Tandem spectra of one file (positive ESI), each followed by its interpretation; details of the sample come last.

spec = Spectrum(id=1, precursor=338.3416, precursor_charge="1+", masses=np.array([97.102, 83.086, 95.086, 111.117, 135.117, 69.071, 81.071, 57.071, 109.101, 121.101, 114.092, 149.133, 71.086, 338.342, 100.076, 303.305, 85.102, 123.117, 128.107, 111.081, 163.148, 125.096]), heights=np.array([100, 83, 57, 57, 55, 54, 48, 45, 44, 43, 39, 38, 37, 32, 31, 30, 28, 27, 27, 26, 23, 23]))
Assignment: C22H44NO+; most likely C22H43NO as [M+H]+. No structure assigned. Class: Fatty Acyls. Elutes at 854 s.
Annotated peaks: 57.071: C4H9+; 69.071: C5H9+; 71.086: C5H11+; 81.071: C6H9+; 83.086: C6H11+; 85.102: C6H13+; 95.086: C7H11+; 97.102: C7H13+; 100.076: C5H10NO+; 109.101: C8H13+; 111.081: C7H11O+; 111.117: C8H15+; 114.092: C6H12NO+; 121.101: C9H13+; 125.096: C8H13O+; 128.107: C7H14NO+; 135.117: C10H15+; 149.133: C11H17+; 163.148: C12H19+; 303.305: C22H39+; 338.342: precursor

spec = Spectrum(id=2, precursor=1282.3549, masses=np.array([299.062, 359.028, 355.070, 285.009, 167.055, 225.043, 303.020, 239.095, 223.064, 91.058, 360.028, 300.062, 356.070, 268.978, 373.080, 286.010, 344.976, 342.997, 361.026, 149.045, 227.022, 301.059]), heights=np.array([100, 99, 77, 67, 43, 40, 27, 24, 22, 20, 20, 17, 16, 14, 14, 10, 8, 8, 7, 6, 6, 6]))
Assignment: Reads as siloxane background ion. Elutes at 866 s.

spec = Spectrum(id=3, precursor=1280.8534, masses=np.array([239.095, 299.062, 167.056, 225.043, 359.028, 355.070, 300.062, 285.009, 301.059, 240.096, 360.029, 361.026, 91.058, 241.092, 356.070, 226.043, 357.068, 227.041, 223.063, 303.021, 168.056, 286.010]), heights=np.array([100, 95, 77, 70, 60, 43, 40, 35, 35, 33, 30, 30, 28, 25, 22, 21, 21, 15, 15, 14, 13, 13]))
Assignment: Reads as siloxane background ion. Elutes at 868 s.

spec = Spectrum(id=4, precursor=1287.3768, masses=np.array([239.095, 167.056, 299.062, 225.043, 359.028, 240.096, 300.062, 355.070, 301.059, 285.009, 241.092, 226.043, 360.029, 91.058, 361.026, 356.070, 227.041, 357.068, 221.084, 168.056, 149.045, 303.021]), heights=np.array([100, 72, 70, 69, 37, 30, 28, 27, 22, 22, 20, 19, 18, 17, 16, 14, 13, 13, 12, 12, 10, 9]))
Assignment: Reads as siloxane background ion. Elutes at 869 s.

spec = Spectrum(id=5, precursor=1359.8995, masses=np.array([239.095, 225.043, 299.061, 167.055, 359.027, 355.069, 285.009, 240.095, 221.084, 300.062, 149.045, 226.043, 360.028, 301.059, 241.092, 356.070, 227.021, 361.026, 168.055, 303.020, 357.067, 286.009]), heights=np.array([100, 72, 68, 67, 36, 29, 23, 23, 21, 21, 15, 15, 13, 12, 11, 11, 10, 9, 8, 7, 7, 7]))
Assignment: Reads as siloxane background ion. Elutes at 893 s.

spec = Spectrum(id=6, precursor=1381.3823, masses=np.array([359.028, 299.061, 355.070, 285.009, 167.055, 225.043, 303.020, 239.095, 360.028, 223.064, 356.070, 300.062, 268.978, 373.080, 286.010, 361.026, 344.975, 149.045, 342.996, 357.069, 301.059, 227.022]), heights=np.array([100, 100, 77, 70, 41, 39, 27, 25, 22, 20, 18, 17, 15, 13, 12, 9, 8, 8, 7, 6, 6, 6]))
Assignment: Reads as siloxane background ion. Elutes at 896 s.

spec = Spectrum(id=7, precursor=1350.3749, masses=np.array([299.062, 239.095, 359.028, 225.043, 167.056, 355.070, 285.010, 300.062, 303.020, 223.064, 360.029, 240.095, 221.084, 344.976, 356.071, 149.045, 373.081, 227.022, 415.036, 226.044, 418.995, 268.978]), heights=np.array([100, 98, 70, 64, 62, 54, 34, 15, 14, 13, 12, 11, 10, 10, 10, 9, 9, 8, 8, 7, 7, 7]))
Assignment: Reads as siloxane background ion. Elutes at 906 s.

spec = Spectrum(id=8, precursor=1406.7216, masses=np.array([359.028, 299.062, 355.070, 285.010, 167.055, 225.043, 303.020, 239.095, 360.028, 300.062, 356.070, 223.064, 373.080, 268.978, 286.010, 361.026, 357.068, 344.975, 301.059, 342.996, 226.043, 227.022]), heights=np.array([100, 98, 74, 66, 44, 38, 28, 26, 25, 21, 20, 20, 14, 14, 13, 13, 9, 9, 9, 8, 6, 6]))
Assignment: Reads as siloxane background ion. Elutes at 906 s.

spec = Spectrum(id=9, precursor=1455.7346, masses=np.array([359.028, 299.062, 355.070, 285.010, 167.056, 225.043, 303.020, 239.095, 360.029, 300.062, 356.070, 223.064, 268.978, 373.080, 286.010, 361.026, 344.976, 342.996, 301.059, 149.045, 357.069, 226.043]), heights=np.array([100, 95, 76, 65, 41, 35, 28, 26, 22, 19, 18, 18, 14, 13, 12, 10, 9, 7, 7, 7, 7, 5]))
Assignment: Reads as siloxane background ion. Elutes at 921 s.

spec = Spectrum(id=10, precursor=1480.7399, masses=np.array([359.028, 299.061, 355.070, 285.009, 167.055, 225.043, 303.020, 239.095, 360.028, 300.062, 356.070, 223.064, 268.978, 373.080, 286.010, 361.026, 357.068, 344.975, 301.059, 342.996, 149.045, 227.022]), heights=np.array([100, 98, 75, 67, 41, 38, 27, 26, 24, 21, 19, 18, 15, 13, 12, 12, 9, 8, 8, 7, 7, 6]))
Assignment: Reads as siloxane background ion. Elutes at 925 s.

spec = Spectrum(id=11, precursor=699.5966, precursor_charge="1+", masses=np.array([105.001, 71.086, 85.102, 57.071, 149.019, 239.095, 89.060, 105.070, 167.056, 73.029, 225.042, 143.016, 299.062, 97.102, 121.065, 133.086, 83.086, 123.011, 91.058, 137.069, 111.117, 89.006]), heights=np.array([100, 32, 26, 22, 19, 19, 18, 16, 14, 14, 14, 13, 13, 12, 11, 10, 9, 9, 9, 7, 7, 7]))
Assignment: Small ions: 133.086 C6H13O3+, 121.065 C8H9O+, 111.117 C8H15+, 105.070 C8H9+, 97.102 C7H13+, 89.060 C4H9O2+, 85.102 C6H13+, 83.086 C6H11+, 73.029 C3H5O2+, 71.086 C5H11+, 57.071 C4H9+. Elutes at 937 s.

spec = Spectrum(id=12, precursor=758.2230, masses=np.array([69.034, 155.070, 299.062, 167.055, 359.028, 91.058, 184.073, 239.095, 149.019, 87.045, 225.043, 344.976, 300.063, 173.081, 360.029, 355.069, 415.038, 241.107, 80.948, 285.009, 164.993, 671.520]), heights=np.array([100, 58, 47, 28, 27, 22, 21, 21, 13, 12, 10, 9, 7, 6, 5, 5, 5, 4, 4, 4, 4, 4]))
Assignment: Reads as siloxane background ion. Elutes at 943 s.

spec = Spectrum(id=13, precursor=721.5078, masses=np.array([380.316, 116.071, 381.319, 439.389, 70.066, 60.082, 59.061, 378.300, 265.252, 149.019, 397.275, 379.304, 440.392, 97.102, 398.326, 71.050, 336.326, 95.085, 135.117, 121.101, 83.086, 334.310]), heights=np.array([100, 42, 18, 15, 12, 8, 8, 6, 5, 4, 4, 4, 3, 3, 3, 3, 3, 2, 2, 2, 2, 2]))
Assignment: Small ions: 116.071 C5H10NO2+, 70.066 C4H8N+, 60.082 C3H10N+, 59.061 C2H7N2+. Elutes at 962 s.

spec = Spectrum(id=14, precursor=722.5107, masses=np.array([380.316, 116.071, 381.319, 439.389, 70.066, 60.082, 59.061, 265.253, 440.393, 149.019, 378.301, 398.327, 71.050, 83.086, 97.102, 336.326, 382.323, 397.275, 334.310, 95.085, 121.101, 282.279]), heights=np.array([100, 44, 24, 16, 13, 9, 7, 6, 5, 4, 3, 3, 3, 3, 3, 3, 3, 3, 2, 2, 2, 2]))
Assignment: Ion formula probably C43H68N3O6+. Elutes at 962 s.
Annotated peaks: 59.061: C2H7N2+; 60.082: C3H10N+; 70.066: C4H8N+; 116.071: C5H10NO2+; 265.253: C18H33O+; 380.316: C23H42NO3+; 439.389: C26H51N2O3+

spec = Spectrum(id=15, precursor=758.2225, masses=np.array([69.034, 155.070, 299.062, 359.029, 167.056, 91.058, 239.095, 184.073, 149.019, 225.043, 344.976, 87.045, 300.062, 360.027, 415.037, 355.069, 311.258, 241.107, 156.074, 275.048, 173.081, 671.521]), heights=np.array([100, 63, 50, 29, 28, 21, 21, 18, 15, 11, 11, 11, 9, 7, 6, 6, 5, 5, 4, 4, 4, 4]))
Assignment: Reads as siloxane background ion. Elutes at 963 s.

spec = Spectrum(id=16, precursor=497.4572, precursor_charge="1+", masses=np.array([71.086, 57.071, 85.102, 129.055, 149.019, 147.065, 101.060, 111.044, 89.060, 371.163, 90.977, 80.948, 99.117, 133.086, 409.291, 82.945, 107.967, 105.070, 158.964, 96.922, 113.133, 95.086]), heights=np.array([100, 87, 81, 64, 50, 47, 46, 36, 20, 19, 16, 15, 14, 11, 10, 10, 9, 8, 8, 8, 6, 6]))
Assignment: Small ions: 133.086 C6H13O3+, 113.133 C8H17+, 111.044 C6H7O2+, 105.070 C8H9+, 101.060 C5H9O2+, 99.117 C7H15+, 95.086 C7H11+, 89.060 C4H9O2+, 85.102 C6H13+, 71.086 C5H11+, 57.071 C4H9+. Elutes at 967 s.

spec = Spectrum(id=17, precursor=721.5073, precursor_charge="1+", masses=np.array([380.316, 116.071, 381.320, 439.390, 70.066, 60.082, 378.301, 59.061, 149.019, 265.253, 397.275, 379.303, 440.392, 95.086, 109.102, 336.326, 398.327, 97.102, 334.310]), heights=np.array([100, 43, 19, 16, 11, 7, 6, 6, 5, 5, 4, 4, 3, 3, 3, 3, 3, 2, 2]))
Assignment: Small ions: 116.071 C5H10NO2+, 70.066 C4H8N+, 60.082 C3H10N+, 59.061 C2H7N2+. Elutes at 1014 s.

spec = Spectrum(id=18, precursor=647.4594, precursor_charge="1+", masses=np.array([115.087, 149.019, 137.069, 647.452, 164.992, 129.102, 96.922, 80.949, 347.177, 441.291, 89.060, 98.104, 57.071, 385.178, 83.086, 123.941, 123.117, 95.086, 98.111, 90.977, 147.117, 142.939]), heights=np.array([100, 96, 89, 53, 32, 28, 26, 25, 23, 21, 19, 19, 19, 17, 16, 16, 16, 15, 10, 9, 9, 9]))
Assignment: Small ions: 147.117 C11H15+, 115.087 C5H11N2O+, 95.086 C7H11+, 89.060 C4H9O2+, 83.086 C6H11+. Elutes at 1014 s.

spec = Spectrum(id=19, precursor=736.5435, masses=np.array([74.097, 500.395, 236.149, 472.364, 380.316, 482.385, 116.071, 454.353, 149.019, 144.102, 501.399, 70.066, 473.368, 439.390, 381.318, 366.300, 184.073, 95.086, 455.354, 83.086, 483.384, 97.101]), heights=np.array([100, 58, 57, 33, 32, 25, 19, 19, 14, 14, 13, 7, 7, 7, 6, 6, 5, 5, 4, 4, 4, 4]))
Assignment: Small ions: 116.071 C5H10NO2+, 74.097 C4H12N+, 70.066 C4H8N+. Elutes at 1014 s.

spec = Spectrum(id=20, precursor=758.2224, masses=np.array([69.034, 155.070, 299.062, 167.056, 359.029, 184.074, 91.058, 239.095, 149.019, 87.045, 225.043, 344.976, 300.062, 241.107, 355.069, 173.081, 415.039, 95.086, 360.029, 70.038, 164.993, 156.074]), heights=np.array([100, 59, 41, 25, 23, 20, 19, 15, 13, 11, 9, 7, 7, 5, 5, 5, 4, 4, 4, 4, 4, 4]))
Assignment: Reads as siloxane background ion. Elutes at 1047 s.

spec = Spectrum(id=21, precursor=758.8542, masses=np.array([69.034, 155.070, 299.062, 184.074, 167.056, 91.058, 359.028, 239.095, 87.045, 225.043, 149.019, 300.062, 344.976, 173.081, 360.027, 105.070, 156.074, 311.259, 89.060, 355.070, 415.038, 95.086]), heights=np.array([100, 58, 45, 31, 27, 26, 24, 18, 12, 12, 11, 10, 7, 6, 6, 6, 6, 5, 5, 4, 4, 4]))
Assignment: Small ions: 105.070 C8H9+, 89.060 C4H9O2+, 87.045 C4H7O2+, 69.034 C4H5O+. Elutes at 1063 s.

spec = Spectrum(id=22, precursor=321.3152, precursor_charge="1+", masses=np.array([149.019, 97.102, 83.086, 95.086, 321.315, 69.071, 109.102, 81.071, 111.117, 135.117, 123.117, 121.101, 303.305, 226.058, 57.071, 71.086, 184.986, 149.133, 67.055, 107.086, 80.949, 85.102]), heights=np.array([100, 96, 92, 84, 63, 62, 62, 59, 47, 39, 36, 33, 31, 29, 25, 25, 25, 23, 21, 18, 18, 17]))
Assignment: Ion formula C22H41O+; adduct and structure open. Elutes at 1085 s.
Annotated peaks: 57.071: C4H9+; 67.055: C5H7+; 69.071: C5H9+; 71.086: C5H11+; 81.071: C6H9+; 83.086: C6H11+; 85.102: C6H13+; 95.086: C7H11+; 97.102: C7H13+; 107.086: C8H11+; 109.102: C8H13+; 111.117: C8H15+; 121.101: C9H13+; 135.117: C10H15+; 149.133: C11H17+; 303.305: C22H39+; 321.315: precursor

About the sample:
Organism: Mus musculus
Mass spectrometer: Q Exactive Plus
Strain: Neuro-2a
Treatment: untreated control
Material: cells
Dose: 0
Title: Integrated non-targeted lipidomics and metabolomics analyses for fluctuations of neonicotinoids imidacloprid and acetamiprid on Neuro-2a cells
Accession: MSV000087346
